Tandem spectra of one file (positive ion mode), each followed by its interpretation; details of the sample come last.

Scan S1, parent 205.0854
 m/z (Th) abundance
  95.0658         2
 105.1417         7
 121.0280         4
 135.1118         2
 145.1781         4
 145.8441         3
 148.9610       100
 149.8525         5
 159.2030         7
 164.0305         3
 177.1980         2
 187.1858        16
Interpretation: Composition C12H13O3+; not identified further. A better scan would help confirm this. Some main peaks are unassigned, so the spectrum may be mixed. Retention 1199 s.

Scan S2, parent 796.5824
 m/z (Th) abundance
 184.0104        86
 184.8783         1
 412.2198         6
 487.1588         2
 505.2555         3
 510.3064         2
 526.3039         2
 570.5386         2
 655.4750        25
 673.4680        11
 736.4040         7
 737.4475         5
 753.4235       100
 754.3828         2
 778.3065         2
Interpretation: Tentative composition C45H83NO8P+. A better scan would help confirm this. Retention 1185 s.

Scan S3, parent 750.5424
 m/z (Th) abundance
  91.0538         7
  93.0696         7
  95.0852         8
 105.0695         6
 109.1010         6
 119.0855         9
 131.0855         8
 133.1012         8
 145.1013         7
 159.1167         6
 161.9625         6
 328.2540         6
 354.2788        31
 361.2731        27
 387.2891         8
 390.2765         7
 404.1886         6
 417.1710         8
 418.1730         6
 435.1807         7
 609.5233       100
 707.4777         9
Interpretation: Ion C43H77NO7P+, likely [M+H]+ of C43H76NO7P; structure open. Retention 1196 s.
Fragment ions: 609.5233 C41H69O3+; 390.2765 C20H41NO4P+; 387.2891 C25H39O3+; 361.2731 C23H37O3+; 354.2788 C24H36NO+; 159.1167 C12H15+; 145.1013 C11H13+; 133.1012 C10H13+; 131.0855 C10H11+; 119.0855 C9H11+; 109.1010 C8H13+; 105.0695 C8H9+; 95.0852 C7H11+; 93.0696 C7H9+; 91.0538 C7H7+

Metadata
Source: Homo sapiens
Acquired on: LTQ Velos ETD
Material: cerebrospinal fluid
Method: lipidomics LC-MS/MS positive mode
Clinical group: undiagnosed disease patient or family member
Title: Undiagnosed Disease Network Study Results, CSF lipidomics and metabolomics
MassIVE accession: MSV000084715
